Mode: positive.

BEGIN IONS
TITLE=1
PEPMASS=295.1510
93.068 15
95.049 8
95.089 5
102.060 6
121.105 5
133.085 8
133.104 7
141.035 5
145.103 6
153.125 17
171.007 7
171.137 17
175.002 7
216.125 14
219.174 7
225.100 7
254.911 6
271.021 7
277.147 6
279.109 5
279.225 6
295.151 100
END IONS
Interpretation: Ion formula probably C14H24NaO5+. This scan alone may not settle the call. Elutes at 258 s.

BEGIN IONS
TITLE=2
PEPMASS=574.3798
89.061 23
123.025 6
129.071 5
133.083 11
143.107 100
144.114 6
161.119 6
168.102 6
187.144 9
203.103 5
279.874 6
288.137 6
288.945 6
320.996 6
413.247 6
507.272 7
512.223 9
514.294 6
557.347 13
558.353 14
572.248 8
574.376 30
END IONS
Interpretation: Ion formula probably C26H56NO12+. Estimated probability 0.60. Elutes at 259 s.
Peak formulas, by exact mass: 143.107 = C8H15O2+; 168.102 = C9H14NO2+; 574.376 = precursor
Possible structures for C26H52O12 [M+NH4]+ (probability): 0.05 CCCCCC(=O)OCCOCCOCCOCCOCCOCCOCCOCCOCCOCCO; 0.05 CCC(C)(C)C(=O)OCCOCCOCCOCCOCCOCCOCCOCCOCCOCCO; 0.90 none of these

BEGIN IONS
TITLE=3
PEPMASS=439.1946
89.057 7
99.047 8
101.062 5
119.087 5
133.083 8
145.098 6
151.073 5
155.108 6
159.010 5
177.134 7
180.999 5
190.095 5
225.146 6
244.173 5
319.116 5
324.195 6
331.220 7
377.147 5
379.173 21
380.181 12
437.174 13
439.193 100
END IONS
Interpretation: Ion formula probably C21H28N4NaO5+. Estimated probability 0.58. Elutes at 259 s.
Peak formulas, by exact mass: 151.073 = C7H12NaO2+; 177.134 = C6H17N4O2+; 190.095 = C8H13N3NaO+; 225.146 = C11H22NaO3+; 319.116 = C16H16N4NaO2+; 324.195 = C19H27NNaO2+; 377.147 = C20H22N2NaO4+ (loss of CH6N2O); 379.173 = C19H24N4NaO3+ (loss of C2H4O2); 439.193 = precursor
Possible structures for C21H28N4O5 [M+Na]+ (probability): 0.20 COC(=O)C(NC(=O)N1CCc2nc[nH]c2C1c1cc(OC)cc(OC)c1)C(C)C; 0.80 none of these

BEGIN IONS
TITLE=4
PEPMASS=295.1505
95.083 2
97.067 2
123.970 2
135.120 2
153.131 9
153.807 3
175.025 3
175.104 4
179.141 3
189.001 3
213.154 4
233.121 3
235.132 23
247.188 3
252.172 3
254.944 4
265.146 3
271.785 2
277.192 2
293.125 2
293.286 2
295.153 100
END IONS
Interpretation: Ion formula probably C14H24NaO5+. This scan alone may not settle the call. Elutes at 260 s.

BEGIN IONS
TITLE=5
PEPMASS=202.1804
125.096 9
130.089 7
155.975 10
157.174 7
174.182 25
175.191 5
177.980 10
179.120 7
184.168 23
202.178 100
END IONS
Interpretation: Ion formula probably C11H24NO2+. Elutes at 261 s.

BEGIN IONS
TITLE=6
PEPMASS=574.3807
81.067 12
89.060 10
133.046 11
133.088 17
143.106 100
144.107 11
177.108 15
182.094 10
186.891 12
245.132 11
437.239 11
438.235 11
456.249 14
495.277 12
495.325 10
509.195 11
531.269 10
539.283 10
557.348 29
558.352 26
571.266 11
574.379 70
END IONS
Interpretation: Composition C26H56NO12+; not identified further. This scan alone may not settle the call. Elutes at 261 s.

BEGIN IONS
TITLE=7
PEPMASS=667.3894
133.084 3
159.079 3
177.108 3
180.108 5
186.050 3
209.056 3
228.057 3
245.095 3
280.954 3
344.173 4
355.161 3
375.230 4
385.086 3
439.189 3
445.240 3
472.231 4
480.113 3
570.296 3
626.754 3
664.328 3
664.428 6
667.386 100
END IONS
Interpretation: Ion formula probably C30H60NaO14+. Another ion of the same compound would help confirm this. Elutes at 263 s.

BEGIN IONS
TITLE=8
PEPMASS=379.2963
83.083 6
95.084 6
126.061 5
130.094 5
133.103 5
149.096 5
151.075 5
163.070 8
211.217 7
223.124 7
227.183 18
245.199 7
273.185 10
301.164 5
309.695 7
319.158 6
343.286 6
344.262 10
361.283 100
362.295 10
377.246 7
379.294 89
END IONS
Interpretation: Ion formula probably C22H39N2O3+. This scan alone may not settle the call. Estimated probability 0.82. Elutes at 266 s.
Peak formulas, by exact mass: 95.084 = C7H11+; 149.096 = C10H13O+; 151.075 = C9H11O2+; 211.217 = C13H27N2+; 361.283 = C22H37N2O2+ (loss of H2O); 379.294 = precursor

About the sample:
Source: Homo sapiens
MS platform: maXis
Study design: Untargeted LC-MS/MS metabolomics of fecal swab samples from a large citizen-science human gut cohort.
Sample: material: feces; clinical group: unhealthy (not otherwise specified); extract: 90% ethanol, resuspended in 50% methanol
Study: AmericanGut3K dataset
